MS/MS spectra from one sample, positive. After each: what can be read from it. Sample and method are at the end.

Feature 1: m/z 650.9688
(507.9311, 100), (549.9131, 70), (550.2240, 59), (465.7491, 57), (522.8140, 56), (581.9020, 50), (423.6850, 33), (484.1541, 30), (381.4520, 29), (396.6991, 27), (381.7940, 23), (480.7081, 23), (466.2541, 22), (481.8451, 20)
Reads as inorganic or metal-containing ion. (p = 0.65). tR 2393 s.

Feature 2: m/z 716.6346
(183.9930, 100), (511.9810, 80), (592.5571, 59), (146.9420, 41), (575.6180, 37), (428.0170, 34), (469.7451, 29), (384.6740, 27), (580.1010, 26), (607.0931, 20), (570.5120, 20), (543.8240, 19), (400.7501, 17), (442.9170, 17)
Tentative composition C49H82NO2+. Much of the strong signal is not assigned to this ion. tR 2394 s.

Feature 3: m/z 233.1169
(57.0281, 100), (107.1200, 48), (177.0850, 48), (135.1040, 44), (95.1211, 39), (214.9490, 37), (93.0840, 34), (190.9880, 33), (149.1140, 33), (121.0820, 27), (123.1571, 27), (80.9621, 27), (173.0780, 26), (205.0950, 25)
Unknown. tR 2396 s.

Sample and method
Species: Homo sapiens
Mass spectrometer: Orbitrap Eclipse
Preparation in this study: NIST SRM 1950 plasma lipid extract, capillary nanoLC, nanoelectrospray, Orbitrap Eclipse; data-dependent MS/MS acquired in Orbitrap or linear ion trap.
Method: MS/MS in quadrupole linear ion trap
Material: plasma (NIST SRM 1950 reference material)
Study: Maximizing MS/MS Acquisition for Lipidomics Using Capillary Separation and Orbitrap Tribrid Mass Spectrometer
Keywords: lipidomics, nanoLC, tribrid instrument
